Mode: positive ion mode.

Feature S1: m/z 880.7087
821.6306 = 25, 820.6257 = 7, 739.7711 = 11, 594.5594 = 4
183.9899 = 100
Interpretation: Tentative composition C52H99NO7P+. A better scan would help confirm this. Estimated probability 0.88. RT = 3687 s.
Peak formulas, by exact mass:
  183.9899: C7H5O4P+•

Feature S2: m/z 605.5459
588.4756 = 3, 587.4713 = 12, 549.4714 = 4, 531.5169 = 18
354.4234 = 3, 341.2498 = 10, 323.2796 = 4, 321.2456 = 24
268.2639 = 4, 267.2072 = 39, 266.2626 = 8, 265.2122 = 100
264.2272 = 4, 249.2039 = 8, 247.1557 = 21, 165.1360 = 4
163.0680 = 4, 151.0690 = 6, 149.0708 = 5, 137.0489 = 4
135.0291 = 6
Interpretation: Composition C39H73O4+; not identified further. A better scan would help confirm this. RT = 3691 s

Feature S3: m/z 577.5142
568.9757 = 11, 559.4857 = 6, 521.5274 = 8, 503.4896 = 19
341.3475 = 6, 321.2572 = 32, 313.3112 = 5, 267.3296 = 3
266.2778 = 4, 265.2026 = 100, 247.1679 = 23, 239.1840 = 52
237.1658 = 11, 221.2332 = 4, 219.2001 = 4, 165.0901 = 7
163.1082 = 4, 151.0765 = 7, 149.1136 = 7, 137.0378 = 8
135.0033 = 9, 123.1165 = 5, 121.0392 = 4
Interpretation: Composition C37H69O4+; not identified further. A better scan would help confirm this. RT = 3697 s

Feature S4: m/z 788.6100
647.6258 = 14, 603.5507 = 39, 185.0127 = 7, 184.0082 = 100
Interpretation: Tentative composition C44H87NO8P+. A better scan would help confirm this. RT = 3712 s

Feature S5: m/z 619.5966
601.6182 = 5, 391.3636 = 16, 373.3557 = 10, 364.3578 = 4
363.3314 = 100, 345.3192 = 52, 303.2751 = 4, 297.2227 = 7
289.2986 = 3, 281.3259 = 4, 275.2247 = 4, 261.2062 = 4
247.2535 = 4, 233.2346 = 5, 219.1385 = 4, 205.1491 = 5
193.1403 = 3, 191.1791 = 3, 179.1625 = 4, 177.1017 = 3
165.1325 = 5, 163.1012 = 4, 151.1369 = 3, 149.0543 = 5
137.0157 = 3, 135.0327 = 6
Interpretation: Tentative composition C41H79O3+. This ion alone may not settle the call. Some main peaks are unassigned, so the spectrum may be mixed. RT = 3718 s

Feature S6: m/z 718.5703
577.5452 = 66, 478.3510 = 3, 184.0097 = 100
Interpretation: Tentative composition C40H81NO7P+. A better scan would help confirm this. Some main peaks are unassigned, so the spectrum may be mixed. RT = 3725 s

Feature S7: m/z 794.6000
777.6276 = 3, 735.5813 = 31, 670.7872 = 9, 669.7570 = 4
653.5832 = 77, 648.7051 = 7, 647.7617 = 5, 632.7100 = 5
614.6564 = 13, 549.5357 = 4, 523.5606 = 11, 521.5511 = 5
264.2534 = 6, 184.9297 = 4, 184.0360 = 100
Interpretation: Tentative composition C46H85NO7P+. RT = 3735 s.
Peak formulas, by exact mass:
  184.0360: C4H11NO5P+
  549.5357: C40H69+
  614.6564: C43H84N+
  653.5832: C44H77O3+

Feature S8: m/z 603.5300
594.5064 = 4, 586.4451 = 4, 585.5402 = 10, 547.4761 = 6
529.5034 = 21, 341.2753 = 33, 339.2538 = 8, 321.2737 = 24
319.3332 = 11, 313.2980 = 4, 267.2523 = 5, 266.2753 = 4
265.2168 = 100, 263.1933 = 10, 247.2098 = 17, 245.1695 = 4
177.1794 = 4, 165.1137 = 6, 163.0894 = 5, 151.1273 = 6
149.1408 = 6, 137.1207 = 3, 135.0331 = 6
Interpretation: Composition C39H71O4+; not identified further. A better scan would help confirm this. RT = 3742 s

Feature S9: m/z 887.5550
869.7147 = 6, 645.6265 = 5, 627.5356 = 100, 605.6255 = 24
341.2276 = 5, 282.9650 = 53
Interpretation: Tentative composition C47H84O13P+. A better scan would help confirm this. RT = 3743 s

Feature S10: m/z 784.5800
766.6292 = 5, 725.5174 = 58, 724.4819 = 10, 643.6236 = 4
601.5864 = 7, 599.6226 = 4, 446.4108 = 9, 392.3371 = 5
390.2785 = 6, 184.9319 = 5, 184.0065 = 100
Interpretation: Tentative composition C44H83NO8P+. A better scan would help confirm this. RT = 3747 s

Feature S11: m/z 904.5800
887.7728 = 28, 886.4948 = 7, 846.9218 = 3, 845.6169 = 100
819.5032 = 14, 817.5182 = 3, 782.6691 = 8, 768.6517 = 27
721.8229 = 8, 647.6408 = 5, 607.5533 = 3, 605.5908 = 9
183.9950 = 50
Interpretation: Tentative composition C47H87NO13P+. A better scan would help confirm this. RT = 3771 s

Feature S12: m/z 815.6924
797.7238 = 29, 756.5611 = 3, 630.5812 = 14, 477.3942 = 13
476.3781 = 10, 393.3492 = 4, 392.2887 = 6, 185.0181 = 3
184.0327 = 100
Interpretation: Tentative composition C47H96N2O6P+. A better scan would help confirm this. RT = 3777 s

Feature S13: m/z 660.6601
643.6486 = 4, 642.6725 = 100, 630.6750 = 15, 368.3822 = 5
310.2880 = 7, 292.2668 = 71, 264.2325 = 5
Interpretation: Composition C44H86NO2+; not identified further. A better scan would help confirm this. Some main peaks are unassigned, so the spectrum may be mixed. RT = 3784 s

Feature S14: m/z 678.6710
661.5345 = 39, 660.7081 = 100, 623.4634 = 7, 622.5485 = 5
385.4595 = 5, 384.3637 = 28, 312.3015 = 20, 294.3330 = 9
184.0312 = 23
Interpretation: Tentative composition C44H88NO3+. A better scan would help confirm this. RT = 3785 s

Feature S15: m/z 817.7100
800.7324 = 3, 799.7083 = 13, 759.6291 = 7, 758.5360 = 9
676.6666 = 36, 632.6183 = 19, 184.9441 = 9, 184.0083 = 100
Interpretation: Composition C47H98N2O6P+; not identified further. A better scan would help confirm this. RT = 3788 s

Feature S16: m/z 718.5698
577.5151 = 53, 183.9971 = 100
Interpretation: Tentative composition C40H81NO7P+. A better scan would help confirm this. Some main peaks are unassigned, so the spectrum may be mixed. RT = 3792 s

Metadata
Species: Homo sapiens
Acquired on: LTQ Orbitrap Velos
Preparation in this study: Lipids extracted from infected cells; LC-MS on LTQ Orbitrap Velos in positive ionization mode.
Material: cells
Strain: 2B4
Dose: MOI 5
Treatment: mock infection
Method: lipidomics, positive ionization, LTQ Orbitrap Velos
Time: 72 h post-infection
Project: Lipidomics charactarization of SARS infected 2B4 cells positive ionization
